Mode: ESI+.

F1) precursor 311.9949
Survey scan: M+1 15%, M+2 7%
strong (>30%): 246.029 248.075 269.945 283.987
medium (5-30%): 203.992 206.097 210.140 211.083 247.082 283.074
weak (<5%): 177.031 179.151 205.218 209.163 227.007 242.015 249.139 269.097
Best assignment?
Reads as inorganic or metal-containing ion. A better scan would help confirm this. RT = 240 s Energy setting: 35.

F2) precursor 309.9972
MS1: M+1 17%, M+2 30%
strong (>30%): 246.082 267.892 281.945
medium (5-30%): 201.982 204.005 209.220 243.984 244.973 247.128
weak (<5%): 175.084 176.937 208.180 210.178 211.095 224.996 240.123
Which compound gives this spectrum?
Reads as inorganic or metal-containing ion. A better scan would help confirm this. RT = 241 s Energy setting: 35.

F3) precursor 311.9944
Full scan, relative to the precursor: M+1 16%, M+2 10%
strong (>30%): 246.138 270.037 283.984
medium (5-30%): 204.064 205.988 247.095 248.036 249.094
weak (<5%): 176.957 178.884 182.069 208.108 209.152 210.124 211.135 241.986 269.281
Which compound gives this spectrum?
Reads as inorganic or metal-containing ion. A better scan would help confirm this. RT = 242 s Energy setting: 35.

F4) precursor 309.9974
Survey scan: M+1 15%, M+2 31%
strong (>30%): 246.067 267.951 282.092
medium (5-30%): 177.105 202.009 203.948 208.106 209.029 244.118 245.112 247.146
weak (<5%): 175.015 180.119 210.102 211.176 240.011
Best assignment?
Reads as inorganic or metal-containing ion. A better scan would help confirm this. RT = 244 s Energy setting: 35.

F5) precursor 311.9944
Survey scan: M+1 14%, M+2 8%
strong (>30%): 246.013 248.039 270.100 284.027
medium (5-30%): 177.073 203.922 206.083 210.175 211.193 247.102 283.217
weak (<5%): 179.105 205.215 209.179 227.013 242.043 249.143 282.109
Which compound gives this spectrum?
Reads as inorganic or metal-containing ion. A better scan would help confirm this. RT = 245 s Energy setting: 35.

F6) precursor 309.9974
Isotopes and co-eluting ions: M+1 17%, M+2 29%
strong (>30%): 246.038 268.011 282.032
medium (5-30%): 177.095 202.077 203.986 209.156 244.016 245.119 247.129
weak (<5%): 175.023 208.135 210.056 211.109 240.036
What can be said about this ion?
Reads as inorganic or metal-containing ion. A better scan would help confirm this. RT = 246 s Energy setting: 35.

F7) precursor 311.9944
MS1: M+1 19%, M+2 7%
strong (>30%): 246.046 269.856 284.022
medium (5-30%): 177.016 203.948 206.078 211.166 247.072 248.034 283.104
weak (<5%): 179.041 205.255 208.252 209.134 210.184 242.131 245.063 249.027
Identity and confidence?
Reads as inorganic or metal-containing ion. A better scan would help confirm this. RT = 247 s Energy setting: 35.

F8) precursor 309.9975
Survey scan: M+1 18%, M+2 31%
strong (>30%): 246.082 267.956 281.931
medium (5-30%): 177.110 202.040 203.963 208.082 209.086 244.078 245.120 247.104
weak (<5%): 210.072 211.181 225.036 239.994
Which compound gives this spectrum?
Reads as inorganic or metal-containing ion. A better scan would help confirm this. RT = 248 s Energy setting: 35.

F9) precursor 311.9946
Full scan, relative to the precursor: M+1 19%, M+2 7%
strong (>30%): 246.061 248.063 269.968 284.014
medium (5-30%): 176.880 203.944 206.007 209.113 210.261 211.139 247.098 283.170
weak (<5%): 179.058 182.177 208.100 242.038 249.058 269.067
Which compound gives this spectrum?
Reads as inorganic or metal-containing ion. A better scan would help confirm this. RT = 249 s Energy setting: 35.

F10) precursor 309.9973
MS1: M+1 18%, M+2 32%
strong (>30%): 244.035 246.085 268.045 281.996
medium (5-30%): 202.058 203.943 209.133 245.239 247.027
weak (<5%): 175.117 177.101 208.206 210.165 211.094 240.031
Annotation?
Reads as inorganic or metal-containing ion. A better scan would help confirm this. RT = 250 s Energy setting: 35.

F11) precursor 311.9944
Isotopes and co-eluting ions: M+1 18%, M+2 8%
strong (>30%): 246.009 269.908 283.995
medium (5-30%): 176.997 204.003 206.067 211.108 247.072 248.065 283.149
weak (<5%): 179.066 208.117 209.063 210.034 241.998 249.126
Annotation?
Reads as metal adduct ion. A better scan would help confirm this. RT = 250 s Energy setting: 35.

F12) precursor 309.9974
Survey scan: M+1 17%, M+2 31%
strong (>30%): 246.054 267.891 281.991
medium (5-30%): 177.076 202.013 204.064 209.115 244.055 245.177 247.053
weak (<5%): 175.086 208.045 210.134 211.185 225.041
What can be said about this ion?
Reads as inorganic or metal-containing ion. A better scan would help confirm this. RT = 251 s Energy setting: 35.

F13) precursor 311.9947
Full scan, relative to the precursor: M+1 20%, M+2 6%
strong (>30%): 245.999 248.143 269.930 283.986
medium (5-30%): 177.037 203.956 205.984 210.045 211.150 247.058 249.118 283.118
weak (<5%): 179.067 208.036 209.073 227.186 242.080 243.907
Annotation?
Reads as metal adduct ion. A better scan would help confirm this. RT = 252 s Energy setting: 35.

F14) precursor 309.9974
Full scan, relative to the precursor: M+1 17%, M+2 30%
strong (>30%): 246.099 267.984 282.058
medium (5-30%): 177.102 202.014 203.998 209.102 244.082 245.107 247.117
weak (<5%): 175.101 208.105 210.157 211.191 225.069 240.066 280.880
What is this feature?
Reads as inorganic or metal-containing ion. A better scan would help confirm this. RT = 253 s Energy setting: 35.

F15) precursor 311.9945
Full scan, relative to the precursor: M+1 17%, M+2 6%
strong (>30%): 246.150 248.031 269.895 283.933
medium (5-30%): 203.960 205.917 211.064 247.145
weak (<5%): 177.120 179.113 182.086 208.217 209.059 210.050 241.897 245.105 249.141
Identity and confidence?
Reads as metal adduct ion. A better scan would help confirm this. RT = 253 s Energy setting: 35.

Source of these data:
Species named by the depositors: Brassica oleracea var. capitata
Acquired on: LTQ-FT (Thermo Fisher Scientific)
Sample metadata: cultivar: Kanroku; organism: Brassica oleracea var. capitata; tissue: leaf
Dataset: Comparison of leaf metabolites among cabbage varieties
